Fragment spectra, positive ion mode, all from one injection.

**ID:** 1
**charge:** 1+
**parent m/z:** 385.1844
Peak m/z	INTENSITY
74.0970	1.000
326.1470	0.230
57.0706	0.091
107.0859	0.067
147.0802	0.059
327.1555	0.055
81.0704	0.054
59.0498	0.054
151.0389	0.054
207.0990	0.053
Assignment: Fragments with one fitting formula: 151.0389 C8H7O3+, 107.0859 C8H11+, 81.0704 C6H9+, 74.0970 C4H12N+, 59.0498 C3H7O+. No confident formula. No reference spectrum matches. tR 4.0 min.

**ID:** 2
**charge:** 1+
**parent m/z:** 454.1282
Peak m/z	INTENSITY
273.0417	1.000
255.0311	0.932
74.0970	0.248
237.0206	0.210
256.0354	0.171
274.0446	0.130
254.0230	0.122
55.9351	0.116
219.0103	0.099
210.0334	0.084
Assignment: Fragments with one fitting formula: 74.0970 C4H12N+. Ranked ion formulas (unconfirmed): C19H24N3O8S+ 0.32. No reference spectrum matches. tR 4.0 min.

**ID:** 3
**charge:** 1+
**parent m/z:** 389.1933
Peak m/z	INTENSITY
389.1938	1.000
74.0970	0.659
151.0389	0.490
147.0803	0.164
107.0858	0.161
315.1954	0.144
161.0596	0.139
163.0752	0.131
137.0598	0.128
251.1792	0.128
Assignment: Ion C20H30NaO6+, likely [M+Na]+ of C20H30O6; structure open. Estimated probability 0.90. tR 4.0 min.
Peak formulas, by exact mass: 107.0858 = C8H11+; 137.0598 = C8H9O2+; 151.0389 = C8H7O3+; 161.0596 = C10H9O2+; 163.0752 = C10H11O2+; 251.1792 = C19H23+; 315.1954 = C20H27O3+; 389.1938 = C20H30NaO6+ (precursor)

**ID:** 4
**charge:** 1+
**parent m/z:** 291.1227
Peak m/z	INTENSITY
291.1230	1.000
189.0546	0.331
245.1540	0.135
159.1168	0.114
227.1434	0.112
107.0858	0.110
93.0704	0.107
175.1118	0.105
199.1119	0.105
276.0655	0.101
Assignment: Ion C16H19O5+, likely [M+H]+ of C16H18O5; structure open. Estimated probability 0.82. tR 4.1 min.
Peak formulas, by exact mass: 93.0704 = C7H9+; 107.0858 = C8H11+; 175.1118 = C12H15O+; 189.0546 = C11H9O3+; 199.1119 = C14H15O+; 291.1230 = C16H19O5+ (precursor)

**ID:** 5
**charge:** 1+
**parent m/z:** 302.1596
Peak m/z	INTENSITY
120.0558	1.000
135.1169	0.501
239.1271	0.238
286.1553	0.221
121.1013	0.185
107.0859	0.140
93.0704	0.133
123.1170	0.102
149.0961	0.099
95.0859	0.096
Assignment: Ion formula probably C14H24NO6+. The call may need more than this one scan. tR 4.1 min.

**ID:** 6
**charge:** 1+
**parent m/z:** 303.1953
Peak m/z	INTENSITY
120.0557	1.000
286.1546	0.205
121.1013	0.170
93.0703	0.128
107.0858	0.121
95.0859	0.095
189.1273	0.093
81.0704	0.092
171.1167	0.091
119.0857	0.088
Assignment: The ion is C19H27O3+. tR 4.1 min.

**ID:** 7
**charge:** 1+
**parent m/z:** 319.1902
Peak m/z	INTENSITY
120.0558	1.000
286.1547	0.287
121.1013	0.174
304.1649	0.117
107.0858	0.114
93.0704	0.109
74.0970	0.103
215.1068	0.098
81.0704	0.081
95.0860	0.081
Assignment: Ion C19H27O4+, likely [M+H]+ of C19H26O4; structure open. tR 4.2 min.

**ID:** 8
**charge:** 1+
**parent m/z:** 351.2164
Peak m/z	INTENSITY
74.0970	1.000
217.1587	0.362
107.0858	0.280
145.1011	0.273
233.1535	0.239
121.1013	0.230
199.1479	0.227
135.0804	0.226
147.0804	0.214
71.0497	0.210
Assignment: Ion C20H31O5+, likely [M+H]+ of C20H30O5; structure open. Estimated probability 0.84. tR 4.2 min.
Peak formulas, by exact mass: 71.0497 = C4H7O+; 107.0858 = C8H11+; 199.1479 = C15H19+; 217.1587 = C15H21O+; 233.1535 = C15H21O2+

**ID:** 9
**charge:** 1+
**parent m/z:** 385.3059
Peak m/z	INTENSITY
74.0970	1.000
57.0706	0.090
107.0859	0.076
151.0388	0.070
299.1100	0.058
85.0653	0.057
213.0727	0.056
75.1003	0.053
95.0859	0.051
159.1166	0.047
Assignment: Ion formula probably C21H41N2O4+. This ion alone may not settle the call. Estimated probability 0.73. tR 4.2 min.
Peak formulas, by exact mass: 57.0706 = C4H9+; 74.0970 = C4H12N+; 85.0653 = C5H9O+; 95.0859 = C7H11+; 107.0859 = C8H11+; 151.0388 = C8H7O3+

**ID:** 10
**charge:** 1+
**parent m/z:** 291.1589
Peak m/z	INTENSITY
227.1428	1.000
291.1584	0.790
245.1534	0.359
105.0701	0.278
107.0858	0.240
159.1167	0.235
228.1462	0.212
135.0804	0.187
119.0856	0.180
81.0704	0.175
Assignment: Ion C17H23O4+, likely [M+H]+ of C17H22O4; structure open. Estimated probability 0.77. tR 4.2 min.
Peak formulas, by exact mass: 81.0704 = C6H9+; 105.0701 = C8H9+; 107.0858 = C8H11+; 119.0856 = C9H11+; 227.1428 = C16H19O+; 245.1534 = C16H21O2+; 291.1584 = C17H23O4+ (precursor)

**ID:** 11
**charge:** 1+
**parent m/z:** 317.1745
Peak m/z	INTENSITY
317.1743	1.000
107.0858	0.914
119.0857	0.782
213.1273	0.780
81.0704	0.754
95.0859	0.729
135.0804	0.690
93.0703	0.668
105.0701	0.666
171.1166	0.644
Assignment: Ion C19H25O4+, likely [M+H]+ of C19H24O4; structure open. Estimated probability 0.71. tR 4.2 min.
Peak formulas, by exact mass: 81.0704 = C6H9+; 93.0703 = C7H9+; 95.0859 = C7H11+; 105.0701 = C8H9+; 107.0858 = C8H11+; 119.0857 = C9H11+; 171.1166 = C13H15+; 213.1273 = C15H17O+; 317.1743 = C19H25O4+ (precursor)
Candidates for C19H24O4 [M+H]+, with the chance of each: C=C(C)C1CCC2=CC(CC(C)(O)Cc3ccc(o3)C1)OC2=O, p=6%; gibberellin A9, C=C1CC23CC1CCC2C12CCCC(C)(C(=O)O1)C2C3C(=O)O, p=6%; something else, p=88%

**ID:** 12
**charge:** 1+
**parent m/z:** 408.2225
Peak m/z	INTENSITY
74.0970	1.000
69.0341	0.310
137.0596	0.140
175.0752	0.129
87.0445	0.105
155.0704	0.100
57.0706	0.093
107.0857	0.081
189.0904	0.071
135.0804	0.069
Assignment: Ion formula probably C18H34NO9+. Estimated probability 0.57. tR 4.2 min.
Peak formulas, by exact mass: 57.0706 = C4H9+; 69.0341 = C4H5O+; 74.0970 = C4H12N+; 87.0445 = C4H7O2+; 107.0857 = C8H11+; 137.0596 = C8H9O2+; 155.0704 = C8H11O3+; 175.0752 = C11H11O2+

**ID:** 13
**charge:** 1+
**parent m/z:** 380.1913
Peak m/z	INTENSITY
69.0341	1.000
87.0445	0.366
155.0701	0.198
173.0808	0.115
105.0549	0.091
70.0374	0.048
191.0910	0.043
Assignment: [M+NH4]+ of C16H26O9, probably CC(O)CC(=O)OC(C)CC(=O)OC(C)CC(=O)OC(C)CC(=O)O. Estimated probability 0.78. tR 4.2 min.
Peak formulas, by exact mass: 69.0341 = C4H5O+; 87.0445 = C4H7O2+; 105.0549 = C4H9O3+; 155.0701 = C8H11O3+; 173.0808 = C8H13O4+; 191.0910 = C8H15O5+
Candidates for C16H26O9 [M+NH4]+, with the chance of each: CC(O)CC(=O)OC(C)CC(=O)OC(C)CC(=O)OC(C)CC(=O)O, p=78%; something else, p=22%

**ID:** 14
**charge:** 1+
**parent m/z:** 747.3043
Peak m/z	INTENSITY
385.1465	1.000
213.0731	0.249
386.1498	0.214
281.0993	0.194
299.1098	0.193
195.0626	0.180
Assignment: The ion is C32H52NaO18+. tR 4.3 min.

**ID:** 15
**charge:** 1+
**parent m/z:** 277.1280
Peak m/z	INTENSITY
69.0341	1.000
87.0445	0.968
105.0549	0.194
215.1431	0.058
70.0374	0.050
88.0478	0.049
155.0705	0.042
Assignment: [M+H]+ of C12H20O7; a weak lead is 3R-[3R-(3R-Hydroxybutyryloxy)-butyryloxy)buteric acid, CC(O)CC(=O)OC(C)CC(=O)OC(C)CC(=O)O or something close to it. Estimated probability 0.52. tR 4.3 min.
Peak formulas, by exact mass: 69.0341 = C4H5O+; 87.0445 = C4H7O2+; 105.0549 = C4H9O3+; 155.0705 = C8H11O3+
Candidates for C12H20O7 [M+H]+, with the chance of each: 3R-[3R-(3R-Hydroxybutyryloxy)-butyryloxy)buteric acid, CC(O)CC(=O)OC(C)CC(=O)OC(C)CC(=O)O, p=42%; something else, p=58%

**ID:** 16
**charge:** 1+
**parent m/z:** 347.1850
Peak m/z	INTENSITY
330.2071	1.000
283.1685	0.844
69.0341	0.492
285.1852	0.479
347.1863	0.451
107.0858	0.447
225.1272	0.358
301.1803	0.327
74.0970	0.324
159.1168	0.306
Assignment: The ion is C20H27O5+. Estimated probability 0.99. tR 4.3 min.
Peak formulas, by exact mass: 69.0341 = C4H5O+; 107.0858 = C8H11+; 225.1272 = C16H17O+; 285.1852 = C19H25O2+; 301.1803 = C19H25O3+; 347.1863 = C20H27O5+ (precursor)

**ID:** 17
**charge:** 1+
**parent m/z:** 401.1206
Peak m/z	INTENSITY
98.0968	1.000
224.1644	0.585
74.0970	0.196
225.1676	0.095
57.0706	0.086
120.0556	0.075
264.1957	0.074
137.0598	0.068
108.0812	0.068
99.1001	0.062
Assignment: Ion formula probably C19H22NaO8+. This scan alone may not settle the call. Much of the strong signal is not assigned to this ion. tR 4.3 min.

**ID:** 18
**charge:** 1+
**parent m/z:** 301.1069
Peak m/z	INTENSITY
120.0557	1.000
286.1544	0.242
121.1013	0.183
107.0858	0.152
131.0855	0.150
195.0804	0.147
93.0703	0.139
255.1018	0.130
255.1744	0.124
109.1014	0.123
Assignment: Ion formula probably C17H17O5+. tR 4.3 min.

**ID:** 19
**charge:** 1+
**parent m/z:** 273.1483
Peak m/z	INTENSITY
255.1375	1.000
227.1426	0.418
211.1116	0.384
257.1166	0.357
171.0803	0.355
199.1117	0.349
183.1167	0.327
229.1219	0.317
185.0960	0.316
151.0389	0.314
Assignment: The ion is C17H21O3+. Estimated probability 0.99. tR 4.3 min.
Peak formulas, by exact mass: 151.0389 = C8H7O3+; 171.0803 = C12H11O+; 183.1167 = C14H15+; 185.0960 = C13H13O+; 199.1117 = C14H15O+; 211.1116 = C15H15O+; 227.1426 = C16H19O+; 229.1219 = C15H17O2+

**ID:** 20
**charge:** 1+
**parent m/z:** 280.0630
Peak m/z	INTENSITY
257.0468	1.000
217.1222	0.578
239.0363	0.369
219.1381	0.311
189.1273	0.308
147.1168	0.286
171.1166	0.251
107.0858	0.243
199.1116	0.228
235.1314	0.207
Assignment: Fragments with one fitting formula: 107.0858 C8H11+. No confident formula. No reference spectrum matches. tR 4.3 min.

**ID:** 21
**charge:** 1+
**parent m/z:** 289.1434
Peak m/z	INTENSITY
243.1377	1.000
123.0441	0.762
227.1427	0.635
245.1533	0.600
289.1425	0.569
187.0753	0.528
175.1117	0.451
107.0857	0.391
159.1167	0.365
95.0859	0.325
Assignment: Ion C17H21O4+, likely [M+H]+ of C17H20O4; structure open. Estimated probability 0.85. tR 4.3 min.
Peak formulas, by exact mass: 95.0859 = C7H11+; 107.0857 = C8H11+; 123.0441 = C7H7O2+; 175.1117 = C12H15O+; 187.0753 = C12H11O2+; 227.1427 = C16H19O+; 243.1377 = C16H19O2+; 245.1533 = C16H21O2+; 289.1425 = C17H21O4+ (precursor)

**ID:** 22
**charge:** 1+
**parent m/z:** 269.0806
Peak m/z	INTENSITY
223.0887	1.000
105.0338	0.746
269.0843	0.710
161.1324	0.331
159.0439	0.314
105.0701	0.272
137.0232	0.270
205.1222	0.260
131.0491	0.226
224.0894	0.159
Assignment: Fragments with one fitting formula: 137.0232 C7H5O3+, 131.0491 C9H7O+, 105.0701 C8H9+. No confident formula. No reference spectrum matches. tR 4.4 min.

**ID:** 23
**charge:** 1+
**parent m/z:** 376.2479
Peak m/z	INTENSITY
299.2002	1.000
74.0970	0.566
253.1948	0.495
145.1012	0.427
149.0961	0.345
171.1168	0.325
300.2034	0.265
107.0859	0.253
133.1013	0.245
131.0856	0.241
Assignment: The ion is C22H34NO4+. Estimated probability 1.00. tR 4.4 min.
Peak formulas, by exact mass: 107.0859 = C8H11+; 171.1168 = C13H15+; 253.1948 = C19H25+

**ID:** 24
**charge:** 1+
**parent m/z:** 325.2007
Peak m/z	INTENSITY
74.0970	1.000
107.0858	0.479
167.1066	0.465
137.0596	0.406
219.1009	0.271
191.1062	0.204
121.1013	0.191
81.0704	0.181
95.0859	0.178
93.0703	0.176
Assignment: Ion formula probably C18H29O5+. Estimated probability 0.81. tR 4.4 min.
Peak formulas, by exact mass: 81.0704 = C6H9+; 93.0703 = C7H9+; 95.0859 = C7H11+; 107.0858 = C8H11+; 137.0596 = C8H9O2+; 167.1066 = C10H15O2+; 191.1062 = C12H15O2+
Candidates for C18H28O5 [M+H]+, with the chance of each: Hymeglusin, CC(=CC(=O)O)C=C(C)CC(C)CCCCC1OC(=O)C1CO, p=13%; CCCC=CC=CCCCC1(OC)C=CC(CC(=O)OC)OO1, p=3%; something else, p=84%

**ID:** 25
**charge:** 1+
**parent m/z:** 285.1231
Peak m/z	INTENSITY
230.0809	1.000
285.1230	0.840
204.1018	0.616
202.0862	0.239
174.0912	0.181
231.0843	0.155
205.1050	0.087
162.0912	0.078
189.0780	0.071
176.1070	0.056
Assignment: [M+H]+ of C16H16N2O3; a weak lead is C#CCNC(=O)Cc1cc(=O)oc2cc(N(C)C)ccc12 or something close to it. Estimated probability 0.52. tR 4.4 min.
Peak formulas, by exact mass: 162.0912 = C10H12NO+; 174.0912 = C11H12NO+; 176.1070 = C11H14NO+; 202.0862 = C12H12NO2+; 204.1018 = C12H14NO2+; 230.0809 = C13H12NO3+; 285.1230 = C16H17N2O3+ (precursor)
Candidates for C16H16N2O3 [M+H]+, with the chance of each: C#CCNC(=O)Cc1cc(=O)oc2cc(N(C)C)ccc12, p=42%; something else, p=58%

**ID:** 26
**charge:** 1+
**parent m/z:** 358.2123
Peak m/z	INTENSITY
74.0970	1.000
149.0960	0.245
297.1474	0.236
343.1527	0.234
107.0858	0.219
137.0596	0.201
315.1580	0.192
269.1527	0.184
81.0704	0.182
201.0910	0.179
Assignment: Ranked ion formulas (unconfirmed): C20H28N3O3+ 0.79. Top candidate: [M+H]+ of C20H27N3O3. If C20H28N3O3+: main product ions: 201.0910 C13H13O2+, 137.0596 C8H9O2+, 107.0858 C8H11+, 81.0704 C6H9+, 74.0970 C4H12N+. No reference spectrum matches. tR 4.4 min.

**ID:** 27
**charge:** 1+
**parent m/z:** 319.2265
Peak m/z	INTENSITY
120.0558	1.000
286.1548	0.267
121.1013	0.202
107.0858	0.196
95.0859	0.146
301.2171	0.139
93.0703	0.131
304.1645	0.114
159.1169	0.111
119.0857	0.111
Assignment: Ion C20H31O3+, likely [M+H]+ of C20H30O3; structure open. tR 4.4 min.

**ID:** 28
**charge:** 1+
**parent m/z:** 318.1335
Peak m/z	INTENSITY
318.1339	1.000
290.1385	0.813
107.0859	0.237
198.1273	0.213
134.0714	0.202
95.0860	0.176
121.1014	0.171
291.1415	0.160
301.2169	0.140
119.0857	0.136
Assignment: Ion formula probably C17H20NO5+. Estimated probability 0.80. tR 4.4 min.
Peak formulas, by exact mass: 95.0860 = C7H11+; 107.0859 = C8H11+; 119.0857 = C9H11+; 198.1273 = C14H16N+; 290.1385 = C16H20NO4+; 318.1339 = C17H20NO5+ (precursor)

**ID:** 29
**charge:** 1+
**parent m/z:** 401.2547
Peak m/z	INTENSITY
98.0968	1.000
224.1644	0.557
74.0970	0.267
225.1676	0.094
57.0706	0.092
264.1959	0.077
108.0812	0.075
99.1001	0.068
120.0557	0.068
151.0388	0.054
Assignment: Ranked ion formulas (unconfirmed): C22H33N4O3+ 0.85. Top candidate: [M+H]+ of C22H32N4O3. If C22H33N4O3+: peaks explained: 264.1959 C16H26NO2+, 224.1644 C13H22NO2+, 151.0388 C8H7O3+, 120.0557 C6H6N3+, 108.0812 C7H10N+, 98.0968 C6H12N+, 74.0970 C4H12N+, 57.0706 C4H9+. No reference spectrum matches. tR 4.5 min.

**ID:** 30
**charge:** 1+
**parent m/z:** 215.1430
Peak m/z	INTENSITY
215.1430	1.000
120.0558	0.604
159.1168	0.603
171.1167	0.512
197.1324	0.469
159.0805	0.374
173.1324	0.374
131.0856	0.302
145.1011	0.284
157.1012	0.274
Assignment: The ion is C15H19O+. Estimated probability 1.00. tR 4.5 min.
Peak formulas, by exact mass: 157.1012 = C12H13+; 159.0805 = C11H11O+; 171.1167 = C13H15+; 173.1324 = C13H17+; 197.1324 = C15H17+; 215.1430 = C15H19O+ (precursor)

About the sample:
Source given for the study: environmental samples
Acquired on: Q Exactive HF
Preparation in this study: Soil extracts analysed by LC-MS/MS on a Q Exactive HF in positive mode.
This injection: setting: forest; material: forest soil; method: positive mode LC-MS/MS, Q Exactive HF
Title: Tuebingen Forest Soil Meta-Metabolome
